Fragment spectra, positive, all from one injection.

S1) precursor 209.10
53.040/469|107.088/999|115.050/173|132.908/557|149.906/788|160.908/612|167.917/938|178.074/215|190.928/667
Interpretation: Reads as inorganic or metal-containing ion. A better scan would help confirm this. Confidence 0.78. RT = 18.5 min

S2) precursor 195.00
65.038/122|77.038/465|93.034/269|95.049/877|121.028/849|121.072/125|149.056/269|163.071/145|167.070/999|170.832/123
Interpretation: No formula scored well. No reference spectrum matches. RT = 18.5 min

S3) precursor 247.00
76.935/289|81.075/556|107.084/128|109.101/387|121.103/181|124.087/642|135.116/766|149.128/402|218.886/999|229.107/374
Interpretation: Reads as inorganic or metal-containing ion. A better scan would help confirm this. Confidence 0.78. RT = 18.4 min

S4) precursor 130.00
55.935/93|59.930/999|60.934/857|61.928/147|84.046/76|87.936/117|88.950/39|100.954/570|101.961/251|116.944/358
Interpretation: Reads as inorganic or metal-containing ion. Confidence 0.80. RT = 18.5 min

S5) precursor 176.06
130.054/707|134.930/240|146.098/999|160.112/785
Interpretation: Reads as inorganic or metal-containing ion. A better scan would help confirm this. Confidence 0.78. RT = 18.5 min

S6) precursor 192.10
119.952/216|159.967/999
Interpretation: Reads as inorganic or metal-containing ion. A better scan would help confirm this. Confidence 0.78. RT = 18.4 min

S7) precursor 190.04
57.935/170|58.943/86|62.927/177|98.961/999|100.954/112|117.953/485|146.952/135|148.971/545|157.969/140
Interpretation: Reads as inorganic or metal-containing ion. Confidence 0.80. RT = 18.4 min

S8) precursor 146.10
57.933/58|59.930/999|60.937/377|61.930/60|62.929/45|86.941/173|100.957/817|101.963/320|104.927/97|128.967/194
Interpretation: Reads as inorganic or metal-containing ion. Confidence 0.80. RT = 18.4 min

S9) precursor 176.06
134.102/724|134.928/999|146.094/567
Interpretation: Reads as inorganic or metal-containing ion. A better scan would help confirm this. Confidence 0.78. RT = 18.4 min

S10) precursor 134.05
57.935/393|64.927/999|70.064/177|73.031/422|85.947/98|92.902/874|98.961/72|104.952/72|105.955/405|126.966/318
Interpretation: Reads as inorganic or metal-containing ion. Confidence 0.80. RT = 18.5 min

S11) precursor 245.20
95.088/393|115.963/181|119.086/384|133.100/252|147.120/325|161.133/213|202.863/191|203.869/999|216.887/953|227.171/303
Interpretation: Reads as inorganic or metal-containing ion. A better scan would help confirm this. Confidence 0.78. RT = 18.5 min

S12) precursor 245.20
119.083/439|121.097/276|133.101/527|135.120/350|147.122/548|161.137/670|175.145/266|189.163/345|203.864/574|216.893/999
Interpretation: Reads as inorganic or metal-containing ion. A better scan would help confirm this. Confidence 0.78. RT = 18.5 min

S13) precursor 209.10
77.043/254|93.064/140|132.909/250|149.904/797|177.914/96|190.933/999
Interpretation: Reads as inorganic or metal-containing ion. A better scan would help confirm this. Confidence 0.78. RT = 18.5 min

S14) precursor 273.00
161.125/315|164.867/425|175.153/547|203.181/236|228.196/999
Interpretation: Reads as inorganic or metal-containing ion. A better scan would help confirm this. Confidence 0.78. RT = 18.4 min

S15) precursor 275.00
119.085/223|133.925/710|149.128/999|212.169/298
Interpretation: Reads as inorganic or metal-containing ion. A better scan would help confirm this. Confidence 0.78. RT = 18.4 min

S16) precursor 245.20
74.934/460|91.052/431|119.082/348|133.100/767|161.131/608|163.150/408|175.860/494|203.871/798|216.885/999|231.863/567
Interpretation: Reads as inorganic or metal-containing ion. A better scan would help confirm this. Confidence 0.78. RT = 18.4 min

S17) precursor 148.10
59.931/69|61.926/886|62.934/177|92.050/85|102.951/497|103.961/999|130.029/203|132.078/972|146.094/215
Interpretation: Reads as inorganic or metal-containing ion. Confidence 0.80. RT = 18.4 min

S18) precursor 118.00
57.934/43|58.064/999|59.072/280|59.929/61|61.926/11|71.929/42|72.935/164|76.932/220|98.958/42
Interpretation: Reads as inorganic or metal-containing ion. A better scan would help confirm this. Confidence 0.78. RT = 18.5 min

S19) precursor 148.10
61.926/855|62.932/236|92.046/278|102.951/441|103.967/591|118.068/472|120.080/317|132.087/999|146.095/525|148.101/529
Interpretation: Reads as inorganic or metal-containing ion. A better scan would help confirm this. Confidence 0.78. RT = 18.5 min

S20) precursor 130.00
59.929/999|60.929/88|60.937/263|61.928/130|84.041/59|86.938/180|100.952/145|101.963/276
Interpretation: Reads as inorganic or metal-containing ion. Confidence 0.80. RT = 18.4 min

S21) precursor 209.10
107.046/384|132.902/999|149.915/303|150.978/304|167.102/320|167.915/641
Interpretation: Reads as inorganic or metal-containing ion. A better scan would help confirm this. Confidence 0.78. RT = 18.4 min

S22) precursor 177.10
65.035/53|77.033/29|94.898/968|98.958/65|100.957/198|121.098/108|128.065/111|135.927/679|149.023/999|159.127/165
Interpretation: Fragments with one fitting formula: 121.098 C4H13N2O2+. No formula scored well. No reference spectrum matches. RT = 18.5 min

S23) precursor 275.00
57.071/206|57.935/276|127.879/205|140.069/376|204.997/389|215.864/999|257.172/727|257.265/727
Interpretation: Reads as inorganic or metal-containing ion. A better scan would help confirm this. Confidence 0.78. RT = 18.5 min

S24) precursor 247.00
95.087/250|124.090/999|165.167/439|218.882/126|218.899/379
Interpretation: Reads as inorganic or metal-containing ion. A better scan would help confirm this. Confidence 0.78. RT = 18.5 min

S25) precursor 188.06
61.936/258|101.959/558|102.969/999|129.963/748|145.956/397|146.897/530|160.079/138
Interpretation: Reads as inorganic or metal-containing ion. Confidence 0.80. RT = 18.5 min

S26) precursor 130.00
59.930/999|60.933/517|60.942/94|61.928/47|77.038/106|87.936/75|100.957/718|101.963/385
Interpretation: Reads as inorganic or metal-containing ion. Confidence 0.80. RT = 18.5 min

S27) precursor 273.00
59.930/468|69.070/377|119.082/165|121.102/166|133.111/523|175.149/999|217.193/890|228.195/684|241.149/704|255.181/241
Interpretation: Reads as inorganic or metal-containing ion. A better scan would help confirm this. Confidence 0.78. RT = 18.5 min

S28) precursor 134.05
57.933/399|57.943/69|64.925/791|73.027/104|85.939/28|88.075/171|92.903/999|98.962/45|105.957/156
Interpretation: Reads as inorganic or metal-containing ion. Confidence 0.80. RT = 18.4 min

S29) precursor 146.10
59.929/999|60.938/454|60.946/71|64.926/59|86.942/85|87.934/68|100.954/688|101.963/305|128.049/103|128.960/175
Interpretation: Reads as inorganic or metal-containing ion. Confidence 0.80. RT = 18.5 min

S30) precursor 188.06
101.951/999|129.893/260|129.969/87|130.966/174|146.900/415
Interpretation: Reads as inorganic or metal-containing ion. A better scan would help confirm this. Confidence 0.78. RT = 18.4 min

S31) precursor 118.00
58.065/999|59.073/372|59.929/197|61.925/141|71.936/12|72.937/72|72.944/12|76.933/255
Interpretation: Reads as inorganic or metal-containing ion. A better scan would help confirm this. Confidence 0.78. RT = 18.4 min

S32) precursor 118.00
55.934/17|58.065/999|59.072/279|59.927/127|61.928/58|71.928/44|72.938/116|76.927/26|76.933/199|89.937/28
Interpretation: Reads as inorganic or metal-containing ion. A better scan would help confirm this. Confidence 0.78. RT = 18.5 min

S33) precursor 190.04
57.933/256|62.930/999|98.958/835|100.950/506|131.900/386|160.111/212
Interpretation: Reads as inorganic or metal-containing ion. A better scan would help confirm this. Confidence 0.78. RT = 18.5 min

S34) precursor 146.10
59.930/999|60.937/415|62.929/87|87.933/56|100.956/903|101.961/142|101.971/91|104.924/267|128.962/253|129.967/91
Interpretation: Reads as inorganic or metal-containing ion. Confidence 0.80. RT = 18.5 min

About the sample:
Source: Mus musculus
MS platform: ABI Sciex 5600 TripleTOF
Study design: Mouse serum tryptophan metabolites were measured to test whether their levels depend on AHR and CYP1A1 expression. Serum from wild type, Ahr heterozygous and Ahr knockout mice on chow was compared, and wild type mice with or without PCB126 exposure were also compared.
Material: serum
Genotype: Ahr heterozygous (Ahr+/-)
Treatment: none (chow diet)
This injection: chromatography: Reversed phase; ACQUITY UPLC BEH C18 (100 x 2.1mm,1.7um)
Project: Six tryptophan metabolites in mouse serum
